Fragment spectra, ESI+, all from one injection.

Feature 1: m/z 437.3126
10-50%: 374.244 [C21H32N3O3+ loss of C2H9NO]
above 50% of base peak: 308.198 [C16H26N3O3+],392.255 [C21H34N3O4+ loss of C2H7N]
ID: Tentative composition C23H41N4O4+. Confidence 0.54. It comes off at 602 s.

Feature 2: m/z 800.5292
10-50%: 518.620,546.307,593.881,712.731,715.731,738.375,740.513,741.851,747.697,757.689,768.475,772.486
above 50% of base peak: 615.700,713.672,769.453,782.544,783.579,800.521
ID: Neutral losses: C2H4O2 to 740.513. Formula: undetermined. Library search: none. It comes off at 606 s.

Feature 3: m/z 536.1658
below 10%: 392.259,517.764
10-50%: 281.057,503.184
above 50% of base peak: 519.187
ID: Reads as siloxane background ion. A better scan would help confirm this. Confidence 0.93. It comes off at 616 s.

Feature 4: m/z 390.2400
below 10%: 223.102,362.263,372.274
10-50%: 307.161
above 50% of base peak: 306.208 [C18H28NO3+ loss of C3H4N2O]
ID: Tentative composition C21H32N3O4+. A better scan would help confirm this. Confidence 0.85. It comes off at 668 s.

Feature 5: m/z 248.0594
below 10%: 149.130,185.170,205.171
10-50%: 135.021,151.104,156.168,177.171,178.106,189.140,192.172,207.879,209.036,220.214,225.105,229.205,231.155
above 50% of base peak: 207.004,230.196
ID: Reads as siloxane background ion. A better scan would help confirm this. Confidence 0.92. It comes off at 671 s.

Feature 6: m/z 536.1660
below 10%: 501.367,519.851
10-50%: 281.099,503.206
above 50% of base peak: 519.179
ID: Reads as siloxane background ion. A better scan would help confirm this. Confidence 0.93. It comes off at 676 s.

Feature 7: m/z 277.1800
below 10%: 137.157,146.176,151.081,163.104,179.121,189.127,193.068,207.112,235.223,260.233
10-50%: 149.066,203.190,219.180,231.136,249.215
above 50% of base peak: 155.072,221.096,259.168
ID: Ion formula C17H25O3+; adduct and structure open. A better scan would help confirm this. Much of the strong signal is not assigned to this ion. It comes off at 682 s.

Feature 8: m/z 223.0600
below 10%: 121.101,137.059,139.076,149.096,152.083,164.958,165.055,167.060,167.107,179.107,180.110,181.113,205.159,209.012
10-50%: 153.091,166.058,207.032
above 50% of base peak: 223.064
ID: Reads as siloxane background ion. Confidence 0.95. It comes off at 687 s.

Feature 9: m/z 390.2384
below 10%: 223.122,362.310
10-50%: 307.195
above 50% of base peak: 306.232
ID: Tentative composition C21H32N3O4+. A better scan would help confirm this. Confidence 0.88. It comes off at 734 s.

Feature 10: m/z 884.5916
below 10%: 117.091 [C6H13O2+],149.096 [C10H13O+],163.112,175.097 [C8H15O4+],191.107 [C12H15O2+],193.122,209.117 [C12H17O3+],259.206 [C18H27O+],275.236,321.242
10-50%: 121.065 [C8H9O+],131.070 [C6H11O3+],147.080 [C10H11O+],165.091 [C10H13O2+],177.112 [C8H17O4+]
above 50% of base peak: 133.086 [C6H13O3+],233.190 [C16H25O+],277.216 [C18H29O2+]
ID: Likely formula C44H82O16 ([M+NH4]+, ion C44H86NO16+). Confidence 0.72. It comes off at 742 s.
Ranked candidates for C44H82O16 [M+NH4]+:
- 31% CC(C)(C)CC(C)(C)c1ccc(OCCOCCOCCOCCOCCOCCOCCOCCOCCOCCOCCOCCOCCOCCOCCO)cc1
- 12% CCCCCCCCc1ccc(OCCOCCOCCOCCOCCOCCOCCOCCOCCOCCOCCOCCOCCOCCOCCO)cc1
- 57% none of these

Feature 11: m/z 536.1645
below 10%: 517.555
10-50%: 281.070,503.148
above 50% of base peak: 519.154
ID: Reads as siloxane background ion. A better scan would help confirm this. Confidence 0.93. It comes off at 745 s.

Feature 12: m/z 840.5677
below 10%: 117.091 [C6H13O2+],149.096 [C10H13O+],163.112,175.096 [C8H15O4+],191.107 [C12H15O2+],193.122 [C12H17O2+],209.117 [C12H17O3+],259.206 [C18H27O+],275.237,321.242 [C20H33O3+]
10-50%: 121.065 [C8H9O+],131.070 [C6H11O3+],147.080 [C10H11O+],165.091 [C10H13O2+],177.112 [C8H17O4+]
above 50% of base peak: 133.086 [C6H13O3+],233.190 [C16H25O+],277.216 [C18H29O2+]
ID: Tentatively Triton X-100.14, CC(C)(C)CC(C)(C)c1ccc(OCCOCCOCCOCCOCCOCCOCCOCCOCCOCCOCCOCCOCCOCCO)cc1 or a related isomer (C42H78O15, [M+NH4]+). Confidence 0.51. It comes off at 749 s.
Ranked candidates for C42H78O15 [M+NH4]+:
- 35% Triton X-100.14, CC(C)(C)CC(C)(C)c1ccc(OCCOCCOCCOCCOCCOCCOCCOCCOCCOCCOCCOCCOCCOCCO)cc1
- 15% CCCCCCCCc1ccc(OCCOCCOCCOCCOCCOCCOCCOCCOCCOCCOCCOCCOCCOCCO)cc1
- 50% none of these

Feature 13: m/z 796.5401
below 10%: 117.091,149.096 [C10H13O+],167.107,175.097 [C8H15O4+],191.107 [C12H15O2+],209.117 [C12H17O3+],211.133,259.206 [C18H27O+],275.237,321.243 [C20H33O3+]
10-50%: 121.065 [C8H9O+],131.070 [C6H11O3+],147.081 [C10H11O+],165.091 [C10H13O2+],177.112 [C8H17O4+]
above 50% of base peak: 133.086 [C6H13O3+],233.190 [C16H25O+],277.217 [C18H29O2+]
ID: Tentatively Triton X-100.13, CC(C)(C)CC(C)(C)c1ccc(OCCOCCOCCOCCOCCOCCOCCOCCOCCOCCOCCOCCOCCO)cc1 or a related isomer (C40H74O14, [M+NH4]+). Confidence 0.51. It comes off at 757 s.
Ranked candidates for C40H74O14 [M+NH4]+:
- 36% Triton X-100.13, CC(C)(C)CC(C)(C)c1ccc(OCCOCCOCCOCCOCCOCCOCCOCCOCCOCCOCCOCCOCCO)cc1
- 13% CCCCCCCCc1ccc(OCCOCCOCCOCCOCCOCCOCCOCCOCCOCCOCCOCCOCCO)cc1
- 51% none of these

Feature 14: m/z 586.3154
below 10%: 107.049 [C7H7O+],191.107 [C12H15O2+],419.222 [C27H31O4+]
10-50%: 133.065 [C9H9O+],173.096 [C12H13O+],285.149 [C18H21O3+],325.180 [C21H25O3+],569.290 [C36H41O6+ loss of NH3]
above 50% of base peak: 135.080 [C9H11O+]
ID: Tentatively CC(C)(c1ccc(O)cc1)c1ccc(OCC(O)COc2ccc(C(C)(C)c3ccc(OCC4CO4)cc3)cc2)cc1 or a related isomer (C36H40O6, [M+NH4]+). Likely class: Benzene and substituted derivatives. Confidence 0.50. It comes off at 758 s.
Ranked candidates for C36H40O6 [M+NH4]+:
- 22% CC(C)(c1ccc(O)cc1)c1ccc(OCC(O)COc2ccc(C(C)(C)c3ccc(OCC4CO4)cc3)cc2)cc1
- 22% CC1(C)c2ccc(cc2)OCC(O)COc2ccc(cc2)C(C)(C)c2ccc(cc2)OCC(O)COc2ccc1cc2
- 56% none of these

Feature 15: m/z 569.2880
below 10%: 107.049 [C7H7O+],133.065 [C9H9O+],191.107
10-50%: 173.096 [C12H13O+],285.149 [C18H21O3+],325.180 [C21H25O3+]
above 50% of base peak: 135.081 [C9H11O+]
ID: Tentatively CC(C)(c1ccc(O)cc1)c1ccc(OCC(O)COc2ccc(C(C)(C)c3ccc(OCC4CO4)cc3)cc2)cc1 or a related isomer (C36H40O6, [M+H]+). Likely class: Benzene and substituted derivatives. Confidence 0.51. It comes off at 762 s.
Ranked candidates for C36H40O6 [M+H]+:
- 30% CC1(C)c2ccc(cc2)OCC(O)COc2ccc(cc2)C(C)(C)c2ccc(cc2)OCC(O)COc2ccc1cc2
- 25% CC(C)(c1ccc(O)cc1)c1ccc(OCC(O)COc2ccc(C(C)(C)c3ccc(OCC4CO4)cc3)cc2)cc1
- 45% none of these

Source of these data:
Species: Homo sapiens
Instrument: LTQ Orbitrap Velos
This injection: method: lipidomics LC-MS/MS, HSST3 column, positive mode; material: primary lung fibroblasts; time: 12 h; treatment: icMERS-CoV infection
Dataset: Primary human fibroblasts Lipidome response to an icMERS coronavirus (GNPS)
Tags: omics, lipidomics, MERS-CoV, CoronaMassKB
